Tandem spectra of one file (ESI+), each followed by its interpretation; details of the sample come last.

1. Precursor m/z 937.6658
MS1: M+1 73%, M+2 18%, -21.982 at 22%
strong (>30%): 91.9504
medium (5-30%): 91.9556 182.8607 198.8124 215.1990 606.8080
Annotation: Ion formula probably C59H94KO6+. Another ion of the same compound would help confirm this. Some main peaks are unassigned, so the spectrum may be mixed. RT = 18.5 min CE 27.5.

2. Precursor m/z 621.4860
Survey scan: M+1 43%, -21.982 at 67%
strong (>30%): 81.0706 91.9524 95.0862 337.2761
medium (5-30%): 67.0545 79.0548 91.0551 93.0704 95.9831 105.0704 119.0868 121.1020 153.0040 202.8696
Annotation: By mass alone: 121.1020 C9H13+, 119.0868 C9H11+, 105.0704 C8H9+, 95.0862 C7H11+, 93.0704 C7H9+, 91.0551 C7H7+, 81.0706 C6H9+, 79.0548 C6H7+, 67.0545 C5H7+. Possible markers: 91.0551 (benzyl or tropylium). RT = 18.5 min CE 27.5.

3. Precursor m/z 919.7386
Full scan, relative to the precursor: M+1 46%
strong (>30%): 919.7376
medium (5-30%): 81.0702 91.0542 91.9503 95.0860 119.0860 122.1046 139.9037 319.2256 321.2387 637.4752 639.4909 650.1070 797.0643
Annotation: Composition C57H100NaO7+; not identified further. This scan alone may not settle the call. RT = 18.6 min CE 27.5.

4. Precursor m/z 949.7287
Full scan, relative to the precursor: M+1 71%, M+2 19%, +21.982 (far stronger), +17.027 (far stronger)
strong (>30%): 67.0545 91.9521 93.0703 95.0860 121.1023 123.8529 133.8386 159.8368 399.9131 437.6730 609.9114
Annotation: Ion formula probably C63H97O6+. Another ion of the same compound would help confirm this. Some main peaks are unassigned, so the spectrum may be mixed. RT = 18.6 min CE 27.5.

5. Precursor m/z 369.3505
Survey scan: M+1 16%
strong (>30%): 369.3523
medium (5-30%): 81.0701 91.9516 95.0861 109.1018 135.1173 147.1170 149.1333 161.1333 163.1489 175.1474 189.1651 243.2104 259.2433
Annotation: [M+H-2H2O]+ of C27H48O2; a weak lead is 5-beta-cholestan-3-beta,6-beta-diol, CC(C)CCCC(C)C1CCC2C3CC(O)C4CC(O)CCC4(C)C3CCC12C or something close to it. RT = 18.6 min CE 27.5.
Annotated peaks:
81.0701 C6H9+
95.0861 C7H11+
109.1018 C8H13+
135.1173 C10H15+
147.1170 C11H15+
149.1333 C11H17+
161.1333 C12H17+
163.1489 C12H19+
175.1474 C13H19+
189.1651 C14H21+
243.2104 C18H27+
259.2433 C19H31+
369.3523 C27H45+ (precursor)
Possible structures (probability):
Cholestan-3-One, CC(C)CCCC(C)C1CCC2C3CCC4CC(=O)CCC4(C)C3CCC12C as [M+H-H2O]+: 0.14
5-beta-cholestan-3-beta,6-beta-diol, CC(C)CCCC(C)C1CCC2C3CC(O)C4CC(O)CCC4(C)C3CCC12C as [M+H-2H2O]+: 0.05
CC(C)CCCC(C)C1CCC2C3CCC4CC(O)CC(O)C4(C)C3CCC12C as [M+H-2H2O]+: 0.05
5alpha-Hydroxycholesterol, CC(C)CCCC(C)C1CCC2C3CCC4(O)CC(O)CCC4(C)C3CCC12C as [M+H-2H2O]+: 0.03
5beta-cholestane-3alpha,7alpha-diol, CC(C)CCCC(C)C1CCC2C3C(O)CC4CC(O)CCC4(C)C3CCC12C as [M+H-2H2O]+: 0.03
something else: 0.70

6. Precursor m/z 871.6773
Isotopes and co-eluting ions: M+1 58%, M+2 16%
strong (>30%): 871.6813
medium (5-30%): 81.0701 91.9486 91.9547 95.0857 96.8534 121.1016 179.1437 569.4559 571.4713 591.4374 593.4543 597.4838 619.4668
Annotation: Ion formula probably C55H92NaO6+. RT = 18.6 min CE 27.5.
Annotated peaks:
81.0701 C6H9+
95.0857 C7H11+
121.1016 C9H13+
179.1437 C12H19O+
591.4374 C37H60NaO4+
597.4838 C37H66NaO4+
871.6813 C55H92NaO6+ (precursor)

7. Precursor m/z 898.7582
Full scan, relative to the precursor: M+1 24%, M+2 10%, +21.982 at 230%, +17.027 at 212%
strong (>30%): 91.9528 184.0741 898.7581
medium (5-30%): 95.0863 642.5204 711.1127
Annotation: Ion formula probably C53H105NO7P+. RT = 18.6 min CE 27.5.
Annotated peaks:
95.0863 C7H11+
184.0741 C5H15NO4P+
642.5204 C37H73NO5P+
898.7581 C53H105NO7P+ (precursor)

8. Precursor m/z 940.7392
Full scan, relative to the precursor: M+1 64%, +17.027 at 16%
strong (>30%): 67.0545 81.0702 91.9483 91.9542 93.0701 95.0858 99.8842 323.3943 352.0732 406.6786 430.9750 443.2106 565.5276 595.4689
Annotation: Composition C61H98NO6+; not identified further. This scan alone may not settle the call. RT = 18.6 min CE 27.5.

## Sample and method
Species: Mus musculus
MS platform: Thermo Q Exactive Orbitrap
Sample: treatment: vehicle; material: blood plasma; medium: control diet; sample source: Plasma; diet: ctrl
Dataset: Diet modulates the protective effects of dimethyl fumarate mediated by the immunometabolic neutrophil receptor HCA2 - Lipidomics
